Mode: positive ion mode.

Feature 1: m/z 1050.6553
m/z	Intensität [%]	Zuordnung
86.0966	100	C5H12N+
70.0655	51	C4H8N+
72.0811	39	C4H10N+
120.0808	36	C8H10N+
84.0809	35	C5H10N+
84.0446	34	C4H6NO+
129.1024	29
136.0758	23	C8H10NO+
110.0713	15
102.0550	12	C4H8NO2+
101.0710	10
56.0500	10	C3H6N+
74.0604	9	C3H8NO+
138.0548	7	C7H8NO2+
55.0547	7	C4H7+
87.0554	6
69.0704	5	C5H9+
88.0394	5	C3H6NO2+
121.0840	5
104.0527	5
159.0919	4
130.1060	4
ID: C60H92NO14+; most likely C30H44O7 as [2M+NH4]+. No structure assigned. This ion alone may not settle the call. Estimated probability 0.78. RT = 5.0 min

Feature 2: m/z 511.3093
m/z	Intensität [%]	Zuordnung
395.3320	100
413.3423	88	C28H45O2+
431.3542	48
123.1170	44	C9H15+
253.1951	42	C19H25+
145.1011	42	C11H13+
377.3212	41
109.1011	34	C8H13+
159.1165	34	C12H15+
95.0859	32	C7H11+
81.0701	32	C6H9+
107.0857	31	C8H11+
147.1172	30	C11H15+
121.1012	23	C9H13+
199.1483	21	C15H19+
227.1796	21	C17H23+
281.2256	21	C21H29+
213.1640	20	C16H21+
173.1325	19	C13H17+
105.0697	19	C8H9+
255.2101	18	C19H27+
119.0857	18	C9H11+
ID: C28H47O6S+; most likely C28H50O8S as [M+H-2H2O]+. No structure assigned. Estimated probability 0.79. RT = 5.0 min.
Structure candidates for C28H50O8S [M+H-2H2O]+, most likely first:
- CC(CCC(C)C(C)(O)COS(=O)(=O)O)C1CCC2C3C(O)CC4CC(O)CCC4(C)C3CC(O)C12C (in silico) (11%)
- none of these (89%)

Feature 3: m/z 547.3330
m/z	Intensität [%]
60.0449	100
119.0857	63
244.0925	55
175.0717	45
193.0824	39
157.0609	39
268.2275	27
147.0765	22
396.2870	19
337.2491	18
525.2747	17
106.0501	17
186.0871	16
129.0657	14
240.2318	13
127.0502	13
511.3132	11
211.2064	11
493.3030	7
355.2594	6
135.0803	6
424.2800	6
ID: Neutral losses: 2 H2O to 511.3132. Small ions: 157.0609 C6H9N2O3+, 147.0765 C5H11N2O3+, 135.0803 C9H11O+, 129.0657 C5H9N2O2+, 127.0502 C5H7N2O2+, 119.0857 C9H11+, 106.0501 C3H8NO3+, 60.0449 C2H6NO+. RT = 5.5 min

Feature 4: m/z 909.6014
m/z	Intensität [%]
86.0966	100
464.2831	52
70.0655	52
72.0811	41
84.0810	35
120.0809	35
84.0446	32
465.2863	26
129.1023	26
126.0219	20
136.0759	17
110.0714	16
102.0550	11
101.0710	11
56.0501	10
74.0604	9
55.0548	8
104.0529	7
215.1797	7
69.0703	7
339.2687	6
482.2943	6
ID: Small ions: 136.0759 C8H10NO+, 129.1023 C6H13N2O+, 120.0809 C8H10N+, 110.0714 C5H8N3+, 102.0550 C4H8NO2+, 101.0710 C4H9N2O+, 86.0966 C5H12N+, 84.0810 C5H10N+, 84.0446 C4H6NO+, 74.0604 C3H8NO+, 72.0811 C4H10N+, 70.0655 C4H8N+, 69.0703 C5H9+, 56.0501 C3H6N+, 55.0548 C4H7+. Often a marker: 136.0759 (tyrosine immonium), 120.0809 (phenylalanine immonium), 110.0714 (histidine immonium); isomers are possible. RT = 5.0 min

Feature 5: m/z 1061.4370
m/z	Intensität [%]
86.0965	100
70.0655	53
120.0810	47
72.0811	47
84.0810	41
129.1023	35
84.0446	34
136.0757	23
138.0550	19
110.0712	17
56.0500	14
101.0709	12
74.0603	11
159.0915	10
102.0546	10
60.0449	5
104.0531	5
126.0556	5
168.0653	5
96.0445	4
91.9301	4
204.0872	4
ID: Small ions: 159.0915 C10H11N2+, 138.0550 C7H8NO2+, 136.0757 C8H10NO+, 129.1023 C6H13N2O+, 120.0810 C8H10N+, 110.0712 C5H8N3+, 102.0546 C4H8NO2+, 101.0709 C4H9N2O+, 86.0965 C5H12N+, 84.0810 C5H10N+, 84.0446 C4H6NO+, 74.0603 C3H8NO+, 72.0811 C4H10N+, 70.0655 C4H8N+, 60.0449 C2H6NO+, 56.0500 C3H6N+. Often a marker: 136.0757 (tyrosine immonium), 120.0810 (phenylalanine immonium), 110.0712 (histidine immonium); isomers are possible. RT = 5.2 min

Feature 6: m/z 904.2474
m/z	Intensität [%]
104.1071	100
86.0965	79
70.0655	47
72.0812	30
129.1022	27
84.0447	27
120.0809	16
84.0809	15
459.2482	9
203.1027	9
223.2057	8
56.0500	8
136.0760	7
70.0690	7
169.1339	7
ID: Small ions: 169.1339 C9H17N2O+, 136.0760 C8H10NO+, 129.1022 C6H13N2O+, 120.0809 C8H10N+, 104.1071 C5H14NO+, 86.0965 C5H12N+, 84.0809 C5H10N+, 84.0447 C4H6NO+, 72.0812 C4H10N+, 70.0655 C4H8N+, 56.0500 C3H6N+. Often a marker: 120.0809 (phenylalanine immonium), 104.1071 (choline), 86.0965 (leucine or isoleucine immonium); isomers are possible. RT = 6.2 min

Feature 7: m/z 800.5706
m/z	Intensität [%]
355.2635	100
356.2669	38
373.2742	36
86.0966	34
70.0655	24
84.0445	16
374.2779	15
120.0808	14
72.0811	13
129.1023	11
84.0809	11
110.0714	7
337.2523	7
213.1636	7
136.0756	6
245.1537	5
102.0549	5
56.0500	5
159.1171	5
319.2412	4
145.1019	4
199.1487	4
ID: Small ions: 136.0756 C8H10NO+, 129.1023 C6H13N2O+, 120.0808 C8H10N+, 110.0714 C5H8N3+, 102.0549 C4H8NO2+, 86.0966 C5H12N+, 84.0809 C5H10N+, 84.0445 C4H6NO+, 72.0811 C4H10N+, 70.0655 C4H8N+. Often a marker: 86.0966 (leucine or isoleucine immonium), 84.0445 (glutamate or glutamine fragment), 70.0655 (proline immonium); isomers are possible. RT = 5.0 min

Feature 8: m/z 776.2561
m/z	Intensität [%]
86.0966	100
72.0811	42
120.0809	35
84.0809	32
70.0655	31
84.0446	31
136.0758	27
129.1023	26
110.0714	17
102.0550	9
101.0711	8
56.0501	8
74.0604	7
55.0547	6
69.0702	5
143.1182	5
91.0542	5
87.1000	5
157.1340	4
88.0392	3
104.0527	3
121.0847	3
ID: Small ions: 143.1182 C7H15N2O+, 136.0758 C8H10NO+, 129.1023 C6H13N2O+, 120.0809 C8H10N+, 110.0714 C5H8N3+, 102.0550 C4H8NO2+, 101.0711 C4H9N2O+, 86.0966 C5H12N+, 84.0809 C5H10N+, 84.0446 C4H6NO+, 74.0604 C3H8NO+, 72.0811 C4H10N+, 70.0655 C4H8N+, 69.0702 C5H9+, 56.0501 C3H6N+, 55.0547 C4H7+. Often a marker: 136.0758 (tyrosine immonium), 120.0809 (phenylalanine immonium), 110.0714 (histidine immonium); isomers are possible. RT = 5.0 min

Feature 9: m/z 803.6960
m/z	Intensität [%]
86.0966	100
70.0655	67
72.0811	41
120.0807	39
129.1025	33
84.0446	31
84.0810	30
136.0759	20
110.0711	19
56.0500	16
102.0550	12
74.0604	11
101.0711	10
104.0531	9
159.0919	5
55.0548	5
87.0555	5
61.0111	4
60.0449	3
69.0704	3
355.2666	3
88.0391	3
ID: Small ions: 159.0919 C10H11N2+, 136.0759 C8H10NO+, 129.1025 C6H13N2O+, 120.0807 C8H10N+, 110.0711 C5H8N3+, 102.0550 C4H8NO2+, 101.0711 C4H9N2O+, 86.0966 C5H12N+, 84.0810 C5H10N+, 84.0446 C4H6NO+, 74.0604 C3H8NO+, 72.0811 C4H10N+, 70.0655 C4H8N+, 56.0500 C3H6N+, 55.0548 C4H7+. Often a marker: 136.0759 (tyrosine immonium), 120.0807 (phenylalanine immonium), 110.0711 (histidine immonium); isomers are possible. RT = 5.1 min

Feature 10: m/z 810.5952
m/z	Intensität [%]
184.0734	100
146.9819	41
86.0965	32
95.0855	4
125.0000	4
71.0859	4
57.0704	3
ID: Small ions: 86.0965 C5H12N+. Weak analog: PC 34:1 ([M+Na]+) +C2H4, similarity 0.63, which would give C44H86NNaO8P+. RT = 7.9 min

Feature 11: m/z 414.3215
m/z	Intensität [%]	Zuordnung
119.0856	100	C9H11+
414.3217	86	C23H44NO5+ precursor
95.0856	48	C7H11+
85.0286	26	C4H5O2+
81.0701	24	C6H9+
109.1013	23	C8H13+
123.1170	18	C9H15+
97.1012	18	C7H13+
211.2060	14	C14H27O+
60.0813	14	C3H10N+
193.1953	11	C14H25+
111.1164	11	C8H15+
69.0702	10	C5H9+
83.0856	9	C6H11+
67.0546	9	C5H7+
137.1325	8	C10H17+
135.0799	3
145.0495	3
144.1017	3
107.0858	3
355.2492	2
ID: The ion is C23H44NO5+. Estimated probability 1.00. RT = 5.7 min

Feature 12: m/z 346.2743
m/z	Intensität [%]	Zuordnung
346.2743	100	C22H36NO2+ precursor
305.2464	25
287.2369	20	C20H31O+
93.0700	15	C7H9+
81.0700	15	C6H9+
95.0855	13	C7H11+
135.1172	12	C10H15+
269.2262	12	C20H29+
57.0704	6	C4H9+
119.0857	6	C9H11+
107.0859	5	C8H11+
105.0700	5	C8H9+
69.0703	5	C5H9+
221.1534	5	C14H21O2+
145.1009	5	C11H13+
79.0545	5	C6H7+
67.0547	4	C5H7+
207.1382	4	C13H19O2+
137.1327	4	C10H17+
161.1335	4	C12H17+
133.1011	4	C10H13+
121.1015	4	C9H13+
ID: The ion is C22H36NO2+. Estimated probability 0.96. RT = 7.8 min

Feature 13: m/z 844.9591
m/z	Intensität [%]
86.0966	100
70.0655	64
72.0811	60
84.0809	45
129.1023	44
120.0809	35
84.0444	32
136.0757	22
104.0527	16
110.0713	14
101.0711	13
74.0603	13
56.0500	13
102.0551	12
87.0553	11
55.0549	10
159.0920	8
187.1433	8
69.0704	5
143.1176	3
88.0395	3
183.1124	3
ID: Small ions: 159.0920 C10H11N2+, 136.0757 C8H10NO+, 129.1023 C6H13N2O+, 120.0809 C8H10N+, 110.0713 C5H8N3+, 102.0551 C4H8NO2+, 101.0711 C4H9N2O+, 87.0553 C3H7N2O+, 86.0966 C5H12N+, 84.0809 C5H10N+, 84.0444 C4H6NO+, 74.0603 C3H8NO+, 72.0811 C4H10N+, 70.0655 C4H8N+, 56.0500 C3H6N+, 55.0549 C4H7+. Often a marker: 136.0757 (tyrosine immonium), 120.0809 (phenylalanine immonium), 86.0966 (leucine or isoleucine immonium); isomers are possible. RT = 5.4 min

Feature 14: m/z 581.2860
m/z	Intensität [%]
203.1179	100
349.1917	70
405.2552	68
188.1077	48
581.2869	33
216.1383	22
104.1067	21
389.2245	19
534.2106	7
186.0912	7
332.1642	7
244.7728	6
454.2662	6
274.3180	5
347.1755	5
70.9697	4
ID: Neutral losses: C6H8O6 to 405.2552. Small ions: 104.1067 C5H14NO+. Often a marker: 104.1067 (choline); isomers are possible. Ranked ion formulas (unconfirmed): C32H41N2O8+ 0.29. RT = 5.8 min

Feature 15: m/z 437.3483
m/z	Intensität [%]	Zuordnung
437.3488	100	C24H45N4O3+ precursor
158.0925	32	C6H12N3O2+
379.2457	24
175.1189	11	C6H15N4O2+
70.0655	11	C4H8N+
107.0853	10	C8H11+
109.1015	9	C8H13+
147.1177	8	C11H15+
367.2974	8	C24H37N3+•
81.0701	8	C6H9+
361.9249	8
385.3086	8	C24H39N3O+•
116.0706	7	C5H10NO2+
219.9182	7
95.0856	6	C7H11+
135.1172	6	C10H15+
69.0589	5
145.1019	5	C11H13+
ID: Best ion formula, uncertain: C24H45N4O3+. Estimated probability 0.84. RT = 5.9 min

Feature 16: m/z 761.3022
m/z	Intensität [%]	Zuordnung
299.1385	100	C17H19N2O3+
475.1713	22	C23H27N2O9+
241.1335	11	C15H17N2O+
300.1422	8
86.0965	5	C5H12N+
476.1740	3
84.0810	2
70.0655	2
271.1443	2
ID: Best ion formula, uncertain: C39H45N4O12+. Estimated probability 0.62. RT = 5.4 min.
Structure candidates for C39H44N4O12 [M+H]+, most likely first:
- Bilirubin glucuronide, C=CC1=C(C)C(=Cc2[nH]c(Cc3[nH]c(C=C4NC(=O)C(C)=C4C=C)c(C)c3CCC(=O)O)c(CCC(=O)OC3OC(C(=O)O)C(O)C(O)C3O)c2C)NC1=O (30%)
- mono(glucosyluronic acid)bilirubin, C=CC1=C(C)C(=Cc2[nH]c(Cc3[nH]c(C=C4NC(=O)C(C)=C4C=C)c(C)c3CCC(=O)OC3OC(C(=O)O)C(O)C(O)C3O)c(CCC(=O)O)c2C)NC1=O (15%)
- none of these (55%)

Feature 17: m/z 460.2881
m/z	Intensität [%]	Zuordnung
104.0529	100	C4H10NS+
150.0587	96	C5H12NO2S+
133.0321	77	C5H9O2S+
56.0500	39	C3H6N+
93.0700	32	C7H9+
119.0854	24	C9H11+
169.1016	16	C13H13+
131.0857	15	C10H11+
91.0542	15	C7H7+
81.0702	14	C6H9+
117.0699	13	C9H9+
95.0856	13	C7H11+
105.0701	13	C8H9+
157.1013	12	C12H13+
184.8893	12
171.1168	11	C13H15+
145.1015	10	C11H13+
67.0548	9	C5H7+
173.1325	9	C13H17+
412.2852	8	C26H38NO3+
143.0862	8	C11H11+
133.1015	8	C10H13+
ID: A weak lead: FA 22:6 amide of methionine, C27H41NO3S, [M+H]+. Estimated probability 0.67. RT = 7.5 min

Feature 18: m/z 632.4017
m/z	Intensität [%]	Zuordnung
200.1030	100	C8H14N3O3+
89.0709	68	C3H9N2O+
101.0710	61	C4H9N2O+
84.0443	51	C4H6NO+
268.2277	48	C16H30NO2+
104.1069	44	C5H14NO+
339.2656	39	C19H35N2O3+
277.1183	35	C14H17N2O4+
276.1343	27	C14H18N3O3+
120.0810	25	C8H10N+
231.1132	16	C13H15N2O2+
183.0767	14	C8H11N2O3+
356.2899	14	C19H38N3O3+
166.0863	13	C9H12NO2+
294.1432	9
129.0654	7	C5H9N2O2+
240.2330	7	C15H30NO+
153.9105	7
83.0603	7	C4H7N2+
261.9893	7
79.1132	6
167.2062	6
ID: [M+H]+ of C33H53N5O7; probably CCCCCCCCCCCCCC(=O)NCC(=O)NC(C)C(=O)NC(CCC(N)=O)C(=O)NC(Cc1ccccc1)C(=O)O or a near isomer. Estimated probability 0.72. RT = 6.2 min.
Structure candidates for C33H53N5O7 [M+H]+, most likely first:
- CCCCCCCCCCCCCC(=O)NCC(=O)NC(C)C(=O)NC(CCC(N)=O)C(=O)NC(Cc1ccccc1)C(=O)O (72%)
- none of these (28%)

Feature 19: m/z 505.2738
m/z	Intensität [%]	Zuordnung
162.0221	100	C5H8NO3S+
76.0218	65	C2H6NS+
179.0484	63
116.0168	34	C4H6NOS+
144.0115	27	C5H6NO2S+
131.0858	24	C10H11+
105.0699	24	C8H9+
117.0699	24	C9H9+
67.0547	23	C5H7+
91.0542	22	C7H7+
119.0857	21	C9H11+
79.0544	17	C6H7+
159.1168	11	C12H15+
157.1012	9	C12H13+
145.1015	9	C11H13+
143.0858	8	C11H11+
129.0697	8	C10H9+
141.0702	7	C11H9+
81.0701	7	C6H9+
135.1168	7	C10H15+
95.0857	6	C7H11+
93.0696	6	C7H9+
ID: Best ion formula, uncertain: C27H41N2O5S+. Estimated probability 0.64. RT = 5.6 min

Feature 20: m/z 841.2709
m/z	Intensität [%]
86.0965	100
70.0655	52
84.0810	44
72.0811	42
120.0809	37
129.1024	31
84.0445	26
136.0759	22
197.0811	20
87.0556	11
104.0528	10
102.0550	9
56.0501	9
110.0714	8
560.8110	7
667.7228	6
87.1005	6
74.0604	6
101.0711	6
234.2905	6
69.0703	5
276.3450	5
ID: Small ions: 136.0759 C8H10NO+, 129.1024 C6H13N2O+, 120.0809 C8H10N+, 110.0714 C5H8N3+, 102.0550 C4H8NO2+, 101.0711 C4H9N2O+, 87.0556 C3H7N2O+, 86.0965 C5H12N+, 84.0810 C5H10N+, 84.0445 C4H6NO+, 74.0604 C3H8NO+, 72.0811 C4H10N+, 70.0655 C4H8N+, 56.0501 C3H6N+. Often a marker: 136.0759 (tyrosine immonium), 120.0809 (phenylalanine immonium), 86.0965 (leucine or isoleucine immonium); isomers are possible. RT = 6.0 min

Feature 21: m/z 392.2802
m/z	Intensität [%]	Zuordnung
149.0235	100	C8H5O3+
106.0501	45	C3H8NO3+
71.0859	20	C5H11+
60.0449	15	C2H6NO+
150.0271	15
57.0704	12	C4H9+
167.0342	12	C8H7O4+
88.0394	5	C3H6NO2+
133.1015	5	C10H13+
95.0855	4	C7H11+
90.9767	4
91.0542	4	C7H7+
182.0830	4
105.0700	3
175.1482	3
269.2252	3
185.1326	3
155.0089	3
119.0859	3
117.0701	3
287.2353	3
147.1165	3
ID: Likely the lipid FA 20:4 amide of serine (C23H37NO4, [M+H]+). Estimated probability 0.74. RT = 6.7 min

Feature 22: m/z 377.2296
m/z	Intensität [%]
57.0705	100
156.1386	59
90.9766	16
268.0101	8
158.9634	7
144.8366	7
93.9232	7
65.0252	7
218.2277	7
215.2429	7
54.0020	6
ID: Small ions: 156.1386 C9H18NO+, 57.0705 C4H9+. RT = 9.4 min

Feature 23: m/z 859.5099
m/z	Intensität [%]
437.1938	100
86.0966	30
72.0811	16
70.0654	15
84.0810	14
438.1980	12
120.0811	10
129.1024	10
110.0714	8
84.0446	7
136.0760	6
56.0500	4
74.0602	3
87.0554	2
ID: Small ions: 136.0760 C8H10NO+, 129.1024 C6H13N2O+, 120.0811 C8H10N+, 110.0714 C5H8N3+, 86.0966 C5H12N+, 84.0810 C5H10N+, 84.0446 C4H6NO+, 72.0811 C4H10N+, 70.0654 C4H8N+. Often a marker: 86.0966 (leucine or isoleucine immonium), 70.0654 (proline immonium); isomers are possible. RT = 5.5 min

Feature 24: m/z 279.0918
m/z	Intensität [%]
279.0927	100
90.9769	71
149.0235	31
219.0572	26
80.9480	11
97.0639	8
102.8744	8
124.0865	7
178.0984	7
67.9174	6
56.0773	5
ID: The ion is C18H16OP+. Much of the strong signal is not assigned to this ion. RT = 8.4 min
